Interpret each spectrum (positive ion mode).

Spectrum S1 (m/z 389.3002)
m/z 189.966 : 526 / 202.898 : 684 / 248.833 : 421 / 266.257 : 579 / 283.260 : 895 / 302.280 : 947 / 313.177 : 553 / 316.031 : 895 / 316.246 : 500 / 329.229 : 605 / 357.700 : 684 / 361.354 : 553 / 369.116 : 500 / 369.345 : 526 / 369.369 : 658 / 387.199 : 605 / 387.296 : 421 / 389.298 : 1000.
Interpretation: Best ion formula, uncertain: C23H42NaO3+. This ion alone may not settle the call. Much of the strong signal is not assigned to this ion. tR 7.7 min.

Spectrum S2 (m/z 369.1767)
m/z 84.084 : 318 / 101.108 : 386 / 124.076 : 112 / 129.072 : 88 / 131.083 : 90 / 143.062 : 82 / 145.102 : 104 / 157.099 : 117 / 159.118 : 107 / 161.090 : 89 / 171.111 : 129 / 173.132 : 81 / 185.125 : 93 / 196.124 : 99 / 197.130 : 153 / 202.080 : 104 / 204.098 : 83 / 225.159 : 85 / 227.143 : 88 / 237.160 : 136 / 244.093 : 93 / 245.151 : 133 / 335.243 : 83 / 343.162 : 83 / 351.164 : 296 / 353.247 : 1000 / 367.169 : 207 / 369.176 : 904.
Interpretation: Mass differences fit H2O to 351.164. Fragments with one fitting formula: 173.132 C13H17+, 159.118 C12H15+, 124.076 C7H10NO+, 101.108 C5H13N2+. tR 3.6 min.

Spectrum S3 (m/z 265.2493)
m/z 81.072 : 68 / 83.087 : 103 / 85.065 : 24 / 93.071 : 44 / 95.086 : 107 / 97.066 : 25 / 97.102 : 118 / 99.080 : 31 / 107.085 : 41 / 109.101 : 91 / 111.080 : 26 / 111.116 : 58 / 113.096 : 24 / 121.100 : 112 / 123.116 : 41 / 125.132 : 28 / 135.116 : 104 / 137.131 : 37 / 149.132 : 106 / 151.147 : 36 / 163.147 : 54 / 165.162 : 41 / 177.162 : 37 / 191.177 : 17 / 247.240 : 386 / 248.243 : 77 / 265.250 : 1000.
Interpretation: Ranked ion formulas (unconfirmed): C16H34NaO+, score 0.15. tR 6.3 min.

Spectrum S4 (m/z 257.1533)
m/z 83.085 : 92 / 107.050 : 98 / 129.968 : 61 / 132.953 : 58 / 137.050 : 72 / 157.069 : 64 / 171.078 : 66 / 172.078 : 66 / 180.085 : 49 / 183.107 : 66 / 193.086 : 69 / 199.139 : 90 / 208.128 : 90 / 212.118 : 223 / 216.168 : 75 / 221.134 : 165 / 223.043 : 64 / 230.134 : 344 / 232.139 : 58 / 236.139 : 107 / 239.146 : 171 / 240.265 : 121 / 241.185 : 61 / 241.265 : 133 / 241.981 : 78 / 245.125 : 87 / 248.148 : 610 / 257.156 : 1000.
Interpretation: Fragments with one fitting formula: 107.050 C7H7O+, 83.085 C6H11+. tR 4.5 min.

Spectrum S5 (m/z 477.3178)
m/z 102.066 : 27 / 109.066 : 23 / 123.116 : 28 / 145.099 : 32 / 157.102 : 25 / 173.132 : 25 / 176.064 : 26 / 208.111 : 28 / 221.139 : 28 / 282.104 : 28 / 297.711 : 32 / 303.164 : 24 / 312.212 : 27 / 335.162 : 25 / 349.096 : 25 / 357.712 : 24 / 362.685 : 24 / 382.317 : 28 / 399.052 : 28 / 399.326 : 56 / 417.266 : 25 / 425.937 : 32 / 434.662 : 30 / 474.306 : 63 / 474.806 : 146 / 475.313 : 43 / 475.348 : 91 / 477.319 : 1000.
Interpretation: Best ion formula, uncertain: C26H46NaO6+. This ion alone may not settle the call. tR 4.1 min.

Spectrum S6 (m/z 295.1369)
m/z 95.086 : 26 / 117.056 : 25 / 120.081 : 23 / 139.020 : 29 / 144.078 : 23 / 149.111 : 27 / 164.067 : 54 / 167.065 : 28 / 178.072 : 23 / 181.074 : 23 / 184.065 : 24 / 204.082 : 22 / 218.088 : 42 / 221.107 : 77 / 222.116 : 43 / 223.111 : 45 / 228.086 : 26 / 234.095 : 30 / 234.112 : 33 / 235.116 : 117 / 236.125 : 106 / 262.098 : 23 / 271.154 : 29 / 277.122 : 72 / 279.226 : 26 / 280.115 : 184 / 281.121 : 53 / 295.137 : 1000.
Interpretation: Mass differences fit C2H4O2 to 235.116. Fragments with one fitting formula: 95.086 C7H11+. tR 4.4 min.

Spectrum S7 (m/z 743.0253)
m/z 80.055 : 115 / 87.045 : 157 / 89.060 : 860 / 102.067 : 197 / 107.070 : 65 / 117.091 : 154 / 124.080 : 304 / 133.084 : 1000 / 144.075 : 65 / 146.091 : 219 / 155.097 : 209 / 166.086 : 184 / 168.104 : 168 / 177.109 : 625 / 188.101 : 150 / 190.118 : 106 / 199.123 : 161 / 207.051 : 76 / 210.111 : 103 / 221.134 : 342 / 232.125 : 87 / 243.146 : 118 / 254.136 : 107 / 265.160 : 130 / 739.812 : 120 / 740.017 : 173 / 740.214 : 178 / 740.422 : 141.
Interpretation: Fragments with one fitting formula: 146.091 C5H12N3O2+, 144.075 C5H10N3O2+, 107.070 C4H11O3+, 89.060 C4H9O2+. tR 4.3 min.

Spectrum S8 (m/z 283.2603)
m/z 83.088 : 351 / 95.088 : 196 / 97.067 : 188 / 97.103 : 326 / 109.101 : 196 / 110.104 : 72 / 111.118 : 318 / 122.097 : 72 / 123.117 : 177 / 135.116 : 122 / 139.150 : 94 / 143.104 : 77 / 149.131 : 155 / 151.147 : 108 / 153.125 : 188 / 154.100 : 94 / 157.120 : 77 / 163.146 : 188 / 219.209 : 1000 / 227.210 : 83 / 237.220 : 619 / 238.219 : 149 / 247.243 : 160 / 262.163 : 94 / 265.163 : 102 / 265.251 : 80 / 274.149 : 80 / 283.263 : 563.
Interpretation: Unassigned. tR 6.9 min.

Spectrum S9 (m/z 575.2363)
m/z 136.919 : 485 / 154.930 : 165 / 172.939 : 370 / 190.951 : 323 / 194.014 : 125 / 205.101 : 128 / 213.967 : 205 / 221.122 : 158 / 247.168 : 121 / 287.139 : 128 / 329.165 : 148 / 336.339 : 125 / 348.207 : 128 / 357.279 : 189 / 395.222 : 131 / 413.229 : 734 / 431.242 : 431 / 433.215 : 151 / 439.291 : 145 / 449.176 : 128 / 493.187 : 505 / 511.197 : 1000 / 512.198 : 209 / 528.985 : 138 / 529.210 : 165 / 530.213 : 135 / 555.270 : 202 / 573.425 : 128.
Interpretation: Mass differences fit CH3NO to 530.213. tR 4.7 min.

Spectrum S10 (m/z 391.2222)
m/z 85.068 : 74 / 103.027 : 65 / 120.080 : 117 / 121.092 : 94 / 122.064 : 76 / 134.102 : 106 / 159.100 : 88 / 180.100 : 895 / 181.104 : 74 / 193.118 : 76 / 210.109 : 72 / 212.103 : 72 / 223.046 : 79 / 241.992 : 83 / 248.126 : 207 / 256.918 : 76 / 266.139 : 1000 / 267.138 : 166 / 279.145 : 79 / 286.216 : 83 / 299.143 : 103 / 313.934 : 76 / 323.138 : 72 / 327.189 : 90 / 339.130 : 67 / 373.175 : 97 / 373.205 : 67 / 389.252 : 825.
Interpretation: Fragments with one fitting formula: 120.080 C8H10N+. tR 3.5 min.

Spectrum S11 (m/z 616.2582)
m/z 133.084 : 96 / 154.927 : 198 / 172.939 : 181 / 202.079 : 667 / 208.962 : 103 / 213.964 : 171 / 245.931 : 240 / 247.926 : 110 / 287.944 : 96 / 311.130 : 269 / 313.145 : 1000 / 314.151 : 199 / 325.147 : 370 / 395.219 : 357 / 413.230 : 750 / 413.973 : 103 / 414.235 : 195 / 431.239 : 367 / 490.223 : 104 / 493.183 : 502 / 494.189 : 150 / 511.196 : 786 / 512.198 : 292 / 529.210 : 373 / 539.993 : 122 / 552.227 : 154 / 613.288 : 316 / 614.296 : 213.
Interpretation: Ranked ion formulas (unconfirmed): C32H42NO9S+, score 0.15. tR 4.7 min.

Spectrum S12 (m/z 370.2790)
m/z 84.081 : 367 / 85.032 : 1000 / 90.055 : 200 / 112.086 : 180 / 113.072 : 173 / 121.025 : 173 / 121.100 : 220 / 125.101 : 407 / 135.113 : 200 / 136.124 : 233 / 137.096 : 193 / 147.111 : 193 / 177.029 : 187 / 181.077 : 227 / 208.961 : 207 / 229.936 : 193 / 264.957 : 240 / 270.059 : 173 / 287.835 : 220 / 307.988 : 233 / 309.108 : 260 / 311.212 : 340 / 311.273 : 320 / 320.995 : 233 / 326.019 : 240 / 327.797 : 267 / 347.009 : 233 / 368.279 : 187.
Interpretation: Fragments with one fitting formula: 147.111 C6H15N2O2+, 137.096 C9H13O+, 90.055 C3H8NO2+, 84.081 C5H10N+. tR 5.3 min.

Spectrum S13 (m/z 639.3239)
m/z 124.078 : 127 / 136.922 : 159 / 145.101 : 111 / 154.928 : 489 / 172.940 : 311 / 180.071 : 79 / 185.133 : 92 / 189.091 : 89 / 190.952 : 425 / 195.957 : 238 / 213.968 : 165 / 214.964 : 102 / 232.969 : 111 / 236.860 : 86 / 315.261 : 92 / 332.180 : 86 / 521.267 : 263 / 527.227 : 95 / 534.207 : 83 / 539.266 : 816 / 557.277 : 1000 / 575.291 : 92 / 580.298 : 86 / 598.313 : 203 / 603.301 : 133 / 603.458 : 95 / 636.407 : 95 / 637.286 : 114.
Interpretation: Mass differences fit 2 H2O to 603.301. Fragments with one fitting formula: 145.101 C11H13+. tR 5.8 min.

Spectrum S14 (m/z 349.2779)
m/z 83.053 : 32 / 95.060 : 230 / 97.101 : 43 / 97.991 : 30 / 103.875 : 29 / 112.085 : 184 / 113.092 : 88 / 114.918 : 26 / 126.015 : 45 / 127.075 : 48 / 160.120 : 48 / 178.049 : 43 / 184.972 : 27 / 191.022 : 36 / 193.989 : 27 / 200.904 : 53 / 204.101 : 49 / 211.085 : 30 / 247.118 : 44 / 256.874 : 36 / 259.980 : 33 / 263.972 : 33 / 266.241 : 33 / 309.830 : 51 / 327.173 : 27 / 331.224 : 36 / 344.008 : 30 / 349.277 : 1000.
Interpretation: Fragments with one fitting formula: 97.101 C7H13+, 95.060 C5H7N2+. tR 5.5 min.

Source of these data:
Organism or sample type: Homo sapiens
Mass spectrometer: impact
Run details: material: feces; method: C18 reverse phase, ESI positive, Maxis Impact HD; time: day 0; extract: ethanol-water (9:1); clinical group: healthy
Title: Malawi Legume Study
